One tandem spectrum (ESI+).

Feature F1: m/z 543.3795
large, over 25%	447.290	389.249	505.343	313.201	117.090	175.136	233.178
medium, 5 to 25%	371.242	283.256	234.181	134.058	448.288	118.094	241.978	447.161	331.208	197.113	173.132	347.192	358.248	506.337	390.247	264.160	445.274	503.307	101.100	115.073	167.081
Not annotated. Observed at 7.3 min.

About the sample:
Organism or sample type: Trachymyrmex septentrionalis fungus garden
MS platform: maXis
Extract: DCM:MeOH 2:1
Material: fungus garden
Method: C18 UHPLC, maXis Q-TOF ESI
Study: 20180213 NSF FGA metadata MassIVE
MassIVE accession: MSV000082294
